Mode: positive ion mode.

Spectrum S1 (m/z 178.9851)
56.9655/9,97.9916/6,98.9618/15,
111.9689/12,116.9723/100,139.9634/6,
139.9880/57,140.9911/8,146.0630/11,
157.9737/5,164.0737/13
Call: Likely inorganic or metal-containing ion. RT 8.6 min.

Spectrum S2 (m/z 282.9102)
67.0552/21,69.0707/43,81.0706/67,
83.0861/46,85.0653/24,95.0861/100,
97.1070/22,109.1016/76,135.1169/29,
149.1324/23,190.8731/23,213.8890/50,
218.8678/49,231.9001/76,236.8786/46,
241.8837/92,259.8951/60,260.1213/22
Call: Likely inorganic or metal-containing ion. RT 8.6 min.

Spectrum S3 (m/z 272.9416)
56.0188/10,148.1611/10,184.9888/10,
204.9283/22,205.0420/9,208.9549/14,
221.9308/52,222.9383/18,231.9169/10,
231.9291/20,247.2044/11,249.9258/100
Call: Likely inorganic or metal-containing ion. RT 8.7 min.

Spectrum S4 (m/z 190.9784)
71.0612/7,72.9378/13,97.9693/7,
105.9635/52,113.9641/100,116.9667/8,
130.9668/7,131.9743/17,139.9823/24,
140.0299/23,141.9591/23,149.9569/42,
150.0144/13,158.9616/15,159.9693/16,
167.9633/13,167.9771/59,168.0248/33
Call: Likely inorganic or metal-containing ion. RT 8.7 min.

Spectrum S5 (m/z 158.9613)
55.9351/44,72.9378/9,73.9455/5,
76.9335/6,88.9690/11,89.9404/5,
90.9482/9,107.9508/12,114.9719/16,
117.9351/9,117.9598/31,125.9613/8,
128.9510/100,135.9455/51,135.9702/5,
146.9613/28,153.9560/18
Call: Likely inorganic or metal-containing ion. RT 8.7 min.

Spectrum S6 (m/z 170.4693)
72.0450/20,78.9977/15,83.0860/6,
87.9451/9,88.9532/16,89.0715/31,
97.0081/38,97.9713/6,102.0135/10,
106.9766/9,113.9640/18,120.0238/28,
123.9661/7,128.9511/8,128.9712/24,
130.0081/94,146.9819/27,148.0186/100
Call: Unassigned. RT 8.8 min.

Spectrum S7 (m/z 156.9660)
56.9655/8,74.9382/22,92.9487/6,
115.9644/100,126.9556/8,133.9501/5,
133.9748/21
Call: Likely inorganic or metal-containing ion. RT 8.8 min.

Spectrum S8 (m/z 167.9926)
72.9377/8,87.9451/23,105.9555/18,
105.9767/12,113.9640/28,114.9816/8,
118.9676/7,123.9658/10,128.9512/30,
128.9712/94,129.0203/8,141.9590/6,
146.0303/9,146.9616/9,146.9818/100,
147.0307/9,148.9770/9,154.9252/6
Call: Likely inorganic or metal-containing ion. RT 9.1 min.

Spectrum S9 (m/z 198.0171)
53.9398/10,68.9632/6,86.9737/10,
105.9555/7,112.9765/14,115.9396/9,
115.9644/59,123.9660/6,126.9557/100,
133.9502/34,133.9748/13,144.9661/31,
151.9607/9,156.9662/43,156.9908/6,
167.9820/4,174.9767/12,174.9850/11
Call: Likely inorganic or metal-containing ion. RT 9.2 min.

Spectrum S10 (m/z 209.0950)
72.0450/34 = C3H6NO+,84.9603/30,96.9957/7 = CH5O3S+,
117.9597/8,120.0478/24 = C4H10NOS+ (C3H7NO2 lost),125.9866/9,
126.9898/5,138.0581/17 = C4H12NO2S+ (C3H5NO lost),145.0000/5,
146.0635/5 = C6H12NOS+ (CH5NO2 lost),164.0739/7 = C6H14NO2S+ (CH3NO lost),173.0742/48 = C7H13N2OS+ (2 H2O lost),
181.1004/7 = C6H17N2O2S+ (CO lost),185.9276/8,191.0849/22 = C7H15N2O2S+ (H2O lost),
192.0686/100,203.9380/12,209.0953/68 = C7H17N2O3S+ precursor
Call: Best ion formula, uncertain: C7H17N2O3S+. The call may need more than this one scan. RT 9.2 min.

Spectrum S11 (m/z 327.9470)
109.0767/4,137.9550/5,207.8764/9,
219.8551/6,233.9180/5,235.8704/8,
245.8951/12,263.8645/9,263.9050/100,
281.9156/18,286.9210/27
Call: Likely inorganic or metal-containing ion. RT 9.2 min.

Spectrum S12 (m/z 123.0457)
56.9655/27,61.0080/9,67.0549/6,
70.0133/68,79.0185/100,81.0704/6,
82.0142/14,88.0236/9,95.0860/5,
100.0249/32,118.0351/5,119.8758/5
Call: Low-mass fragments fit 79.0185 C5H3O+, 67.0549 C5H7+. RT 9.3 min.

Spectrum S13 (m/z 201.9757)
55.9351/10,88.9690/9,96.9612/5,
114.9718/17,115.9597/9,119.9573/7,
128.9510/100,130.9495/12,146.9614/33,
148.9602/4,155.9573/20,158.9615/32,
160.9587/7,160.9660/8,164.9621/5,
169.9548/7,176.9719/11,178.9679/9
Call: Likely inorganic or metal-containing ion. RT 9.3 min.

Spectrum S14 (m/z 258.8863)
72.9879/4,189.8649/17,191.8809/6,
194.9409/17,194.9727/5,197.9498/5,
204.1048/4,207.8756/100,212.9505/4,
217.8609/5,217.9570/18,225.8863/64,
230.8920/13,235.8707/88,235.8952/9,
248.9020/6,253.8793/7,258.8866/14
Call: Reads as iron adduct ion (Fe2C4H5NO5+). RT 9.3 min.

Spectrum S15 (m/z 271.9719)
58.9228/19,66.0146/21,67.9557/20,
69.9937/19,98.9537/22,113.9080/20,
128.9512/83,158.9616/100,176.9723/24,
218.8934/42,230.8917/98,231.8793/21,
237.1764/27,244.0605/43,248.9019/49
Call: Likely inorganic or metal-containing ion. RT 9.4 min.

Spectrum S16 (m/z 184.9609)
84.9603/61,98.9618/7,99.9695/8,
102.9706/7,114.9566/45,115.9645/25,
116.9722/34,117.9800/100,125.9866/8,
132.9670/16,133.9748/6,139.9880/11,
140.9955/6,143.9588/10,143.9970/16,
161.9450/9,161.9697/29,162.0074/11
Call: Likely inorganic or metal-containing ion. RT 9.4 min.

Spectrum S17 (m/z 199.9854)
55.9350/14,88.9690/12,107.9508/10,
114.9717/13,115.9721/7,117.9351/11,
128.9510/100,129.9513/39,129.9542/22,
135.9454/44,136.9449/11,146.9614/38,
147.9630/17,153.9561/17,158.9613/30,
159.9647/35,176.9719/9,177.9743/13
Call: Likely inorganic or metal-containing ion. RT 9.5 min.

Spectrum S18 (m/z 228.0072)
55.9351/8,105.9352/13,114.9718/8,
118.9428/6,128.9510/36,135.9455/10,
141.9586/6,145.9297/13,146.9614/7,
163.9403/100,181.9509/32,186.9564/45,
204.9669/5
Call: Likely inorganic or metal-containing ion. RT 9.6 min.

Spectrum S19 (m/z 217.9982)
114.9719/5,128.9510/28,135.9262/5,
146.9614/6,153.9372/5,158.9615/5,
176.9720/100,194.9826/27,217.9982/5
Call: Likely inorganic or metal-containing ion. RT 9.6 min.

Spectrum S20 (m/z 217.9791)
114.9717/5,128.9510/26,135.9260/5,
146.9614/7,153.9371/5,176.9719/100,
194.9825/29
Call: Likely inorganic or metal-containing ion. RT 9.6 min.

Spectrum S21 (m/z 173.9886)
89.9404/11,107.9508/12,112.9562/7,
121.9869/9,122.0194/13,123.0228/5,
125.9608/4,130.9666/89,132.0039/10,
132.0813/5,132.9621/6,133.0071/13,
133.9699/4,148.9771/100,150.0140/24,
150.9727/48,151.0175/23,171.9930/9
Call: Likely inorganic or metal-containing ion. RT 9.7 min.

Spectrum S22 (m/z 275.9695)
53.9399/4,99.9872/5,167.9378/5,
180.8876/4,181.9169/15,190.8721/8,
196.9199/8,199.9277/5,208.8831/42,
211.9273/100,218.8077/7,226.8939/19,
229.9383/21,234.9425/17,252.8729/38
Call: Likely inorganic or metal-containing ion. RT 9.7 min.

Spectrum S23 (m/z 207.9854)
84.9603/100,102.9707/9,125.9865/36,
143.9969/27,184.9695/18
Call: Likely inorganic or metal-containing ion. RT 9.7 min.

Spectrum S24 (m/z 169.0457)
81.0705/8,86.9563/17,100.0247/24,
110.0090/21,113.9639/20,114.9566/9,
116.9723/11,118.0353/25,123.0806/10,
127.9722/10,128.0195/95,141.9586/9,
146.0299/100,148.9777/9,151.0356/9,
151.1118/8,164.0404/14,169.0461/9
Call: Low-mass fragments fit 81.0705 C6H9+. RT 9.7 min.

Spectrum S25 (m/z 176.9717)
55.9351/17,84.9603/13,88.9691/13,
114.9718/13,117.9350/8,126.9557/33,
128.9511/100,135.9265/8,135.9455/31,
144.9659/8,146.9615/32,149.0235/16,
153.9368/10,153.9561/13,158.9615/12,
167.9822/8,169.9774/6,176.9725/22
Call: Likely inorganic or metal-containing ion. RT 9.8 min.

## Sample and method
Acquired on: Q Exactive
Run type: blank
Method: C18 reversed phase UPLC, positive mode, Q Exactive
Study: Massive Cotton pos gutcontent faeces
Repository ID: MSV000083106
